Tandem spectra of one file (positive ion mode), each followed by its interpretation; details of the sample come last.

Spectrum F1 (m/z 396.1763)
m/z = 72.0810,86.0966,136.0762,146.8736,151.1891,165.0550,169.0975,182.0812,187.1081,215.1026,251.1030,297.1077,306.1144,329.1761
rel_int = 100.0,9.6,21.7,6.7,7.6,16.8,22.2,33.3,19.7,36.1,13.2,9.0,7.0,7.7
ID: Best ion formula, uncertain: C18H26N3O7+. The call may need more than this one scan. Eluted at 1.4 min.
Annotated peaks: 297.1077 = C13H17N2O6+; 251.1030 = C12H15N2O4+; 215.1026 = C9H15N2O4+; 187.1081 = C8H15N2O3+; 182.0812 = C9H12NO3+; 169.0975 = C8H13N2O2+; 165.0550 = C9H9O3+; 136.0762 = C8H10NO+; 86.0966 = C5H12N+; 72.0810 = C4H10N+
Ranked candidates for C18H25N3O7 [M+H]+: Glu-Thr-Phe, CC(O)C(NC(=O)C(N)CCC(=O)O)C(=O)NC(Cc1ccccc1)C(=O)O, p=26%; not listed, p=74%

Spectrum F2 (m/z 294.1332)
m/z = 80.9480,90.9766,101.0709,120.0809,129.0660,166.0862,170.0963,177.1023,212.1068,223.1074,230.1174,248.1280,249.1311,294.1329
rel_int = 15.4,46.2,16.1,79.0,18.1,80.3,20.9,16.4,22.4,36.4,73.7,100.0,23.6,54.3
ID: C15H20NO5+; most likely C15H19NO5 as [M+H]+. No structure assigned. Likely class: Carboxylic acids and derivatives. Eluted at 1.5 min.
Annotated peaks: 294.1329 = C15H20NO5+ (precursor); 248.1280 = C14H18NO3+; 230.1174 = C14H16NO2+; 212.1068 = C14H14NO+; 170.0963 = C12H12N+; 166.0862 = C9H12NO2+; 120.0809 = C8H10N+

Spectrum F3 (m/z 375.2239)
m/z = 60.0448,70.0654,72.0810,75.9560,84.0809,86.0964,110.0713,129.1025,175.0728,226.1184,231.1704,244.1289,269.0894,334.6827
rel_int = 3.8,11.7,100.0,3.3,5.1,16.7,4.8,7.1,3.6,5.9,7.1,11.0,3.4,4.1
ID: C16H31N4O6+; most likely C16H30N4O6 as [M+H]+. No structure assigned. Eluted at 2.2 min.
Annotated peaks: 244.1289 = C10H18N3O4+; 231.1704 = C11H23N2O3+; 226.1184 = C10H16N3O3+; 129.1025 = C6H13N2O+; 110.0713 = C5H8N3+; 86.0964 = C5H12N+; 84.0809 = C5H10N+; 72.0810 = C4H10N+; 70.0654 = C4H8N+

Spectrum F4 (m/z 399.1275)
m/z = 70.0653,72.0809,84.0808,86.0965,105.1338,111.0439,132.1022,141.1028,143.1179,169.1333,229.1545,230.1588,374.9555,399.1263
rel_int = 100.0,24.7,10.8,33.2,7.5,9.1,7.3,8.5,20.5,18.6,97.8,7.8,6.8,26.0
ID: [M+Na]+ of C17H20N4O6; best candidate, uncertain: Riboflavin, Cc1cc2nc3c(=O)[nH]c(=O)nc-3n(CC(O)C(O)C(O)CO)c2cc1C. Likely class: Pteridines and derivatives. Another ion of the same compound would help confirm this. Eluted at 2.5 min.
Annotated peaks: 399.1263 = C17H20N4NaO6+ (precursor); 169.1333 = C9H17N2O+; 143.1179 = C7H15N2O+; 141.1028 = C7H13N2O+; 132.1022 = C6H14NO2+; 111.0439 = C6H7O2+; 86.0965 = C5H12N+; 84.0808 = C5H10N+; 72.0809 = C4H10N+; 70.0653 = C4H8N+

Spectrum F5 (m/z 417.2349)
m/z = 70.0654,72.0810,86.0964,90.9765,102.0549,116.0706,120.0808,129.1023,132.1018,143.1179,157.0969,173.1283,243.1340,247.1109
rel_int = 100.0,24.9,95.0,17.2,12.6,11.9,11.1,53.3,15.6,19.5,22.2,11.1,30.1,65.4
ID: C18H33N4O7+; most likely C18H32N4O7 as [M+H]+. No structure assigned. Eluted at 2.5 min.
Annotated peaks: 243.1340 = C11H19N2O4+; 173.1283 = C8H17N2O2+; 157.0969 = C7H13N2O2+; 143.1179 = C7H15N2O+; 132.1018 = C6H14NO2+; 129.1023 = C6H13N2O+; 120.0808 = C8H10N+; 116.0706 = C5H10NO2+; 102.0549 = C4H8NO2+; 86.0964 = C5H12N+; 72.0810 = C4H10N+; 70.0654 = C4H8N+

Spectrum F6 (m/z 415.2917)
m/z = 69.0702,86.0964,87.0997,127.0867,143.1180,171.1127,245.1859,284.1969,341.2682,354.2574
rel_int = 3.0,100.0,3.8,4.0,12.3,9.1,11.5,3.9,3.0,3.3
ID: Tentatively CC(C)CC(NC(=O)C(CC(C)C)NC(=O)C(NC(=O)C(C)N)C(C)C)C(=O)O or a related isomer (C20H38N4O5, [M+H]+). Eluted at 3.0 min.
Annotated peaks: 245.1859 = C12H25N2O3+; 171.1127 = C8H15N2O2+; 143.1180 = C7H15N2O+; 86.0964 = C5H12N+

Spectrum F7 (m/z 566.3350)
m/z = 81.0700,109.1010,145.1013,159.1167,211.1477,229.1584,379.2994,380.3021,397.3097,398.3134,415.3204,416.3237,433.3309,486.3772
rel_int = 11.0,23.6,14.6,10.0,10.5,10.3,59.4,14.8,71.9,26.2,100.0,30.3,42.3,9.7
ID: Best ion formula, uncertain: C27H52NO9S+. Eluted at 3.8 min.

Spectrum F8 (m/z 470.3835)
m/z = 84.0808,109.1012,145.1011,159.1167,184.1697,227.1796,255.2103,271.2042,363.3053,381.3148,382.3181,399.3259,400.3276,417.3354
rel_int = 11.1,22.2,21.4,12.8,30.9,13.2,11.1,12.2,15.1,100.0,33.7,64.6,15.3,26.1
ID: Best ion formula, uncertain: C27H52NO5+. Likely class: Steroids and steroid derivatives. Eluted at 4.1 min.
Annotated peaks: 417.3354 = C27H45O3+; 399.3259 = C27H43O2+; 381.3148 = C27H41O+; 255.2103 = C19H27+; 227.1796 = C17H23+; 184.1697 = C11H22NO+; 159.1167 = C12H15+; 145.1011 = C11H13+; 109.1012 = C8H13+

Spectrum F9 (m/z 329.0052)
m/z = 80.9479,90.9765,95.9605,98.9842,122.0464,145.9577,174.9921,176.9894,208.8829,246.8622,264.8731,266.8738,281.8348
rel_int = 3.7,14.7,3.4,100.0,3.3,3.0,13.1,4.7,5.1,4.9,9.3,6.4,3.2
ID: Reads as inorganic or metal-containing ion. Eluted at 4.6 min.

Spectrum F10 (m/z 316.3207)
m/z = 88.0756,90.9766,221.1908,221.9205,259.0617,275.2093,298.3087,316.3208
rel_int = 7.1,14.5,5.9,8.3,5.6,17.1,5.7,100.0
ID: Best ion formula, uncertain: C19H42NO2+. Eluted at 4.9 min.

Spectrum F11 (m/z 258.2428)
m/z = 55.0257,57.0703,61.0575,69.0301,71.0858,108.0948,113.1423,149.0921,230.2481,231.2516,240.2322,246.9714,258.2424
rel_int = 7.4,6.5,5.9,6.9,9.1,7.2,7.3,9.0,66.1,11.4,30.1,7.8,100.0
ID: C15H32NO2+; most likely C15H31NO2 as [M+H]+. No structure assigned. This scan alone may not settle the call. Eluted at 5.4 min.
Annotated peaks: 258.2424 = C15H32NO2+ (precursor); 240.2322 = C15H30NO+; 230.2481 = C14H32NO+; 71.0858 = C5H11+; 57.0703 = C4H9+

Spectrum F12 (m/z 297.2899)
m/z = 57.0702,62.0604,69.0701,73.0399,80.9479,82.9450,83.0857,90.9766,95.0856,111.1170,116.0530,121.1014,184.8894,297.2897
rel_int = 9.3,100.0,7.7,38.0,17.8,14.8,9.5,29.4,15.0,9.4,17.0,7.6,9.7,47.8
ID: Tentatively [(Z)-heptadec-8-enyl]urea, CCCCCCCCC=CCCCCCCCNC(N)=O or a related isomer (C18H36N2O, [M+H]+). This scan alone may not settle the call. Eluted at 5.7 min.
Annotated peaks: 297.2897 = C18H37N2O+ (precursor); 121.1014 = C9H13+; 111.1170 = C8H15+; 95.0856 = C7H11+; 83.0857 = C6H11+; 73.0399 = C2H5N2O+; 69.0701 = C5H9+; 62.0604 = C2H8NO+; 57.0702 = C4H9+
Ranked candidates for C18H36N2O [M+H]+: [(Z)-heptadec-8-enyl]urea, CCCCCCCCC=CCCCCCCCNC(N)=O, p=61%; not listed, p=39%

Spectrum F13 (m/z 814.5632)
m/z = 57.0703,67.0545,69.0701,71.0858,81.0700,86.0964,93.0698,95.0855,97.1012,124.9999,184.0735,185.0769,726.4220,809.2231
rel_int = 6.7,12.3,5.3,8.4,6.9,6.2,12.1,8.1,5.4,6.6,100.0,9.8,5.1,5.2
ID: By mass alone: 97.1012 C7H13+, 95.0855 C7H11+, 93.0698 C7H9+, 86.0964 C5H12N+, 81.0700 C6H9+, 71.0858 C5H11+, 69.0701 C5H9+, 67.0545 C5H7+, 57.0703 C4H9+. No confident formula. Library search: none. Eluted at 5.9 min.

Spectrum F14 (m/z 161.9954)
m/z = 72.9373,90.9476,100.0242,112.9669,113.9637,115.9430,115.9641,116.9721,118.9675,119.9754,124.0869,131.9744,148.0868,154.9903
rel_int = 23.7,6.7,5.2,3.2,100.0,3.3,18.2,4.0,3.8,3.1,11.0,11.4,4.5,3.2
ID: Reads as iron adduct ion (FeC2H11O3Na+). Eluted at 8.3 min.

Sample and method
Organism or sample type: Mus sp.
Acquired on: Q Exactive
Preparation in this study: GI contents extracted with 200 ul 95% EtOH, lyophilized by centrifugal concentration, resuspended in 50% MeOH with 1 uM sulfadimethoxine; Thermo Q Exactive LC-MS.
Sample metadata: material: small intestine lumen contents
Dataset: Mice GI lumen contents
Repository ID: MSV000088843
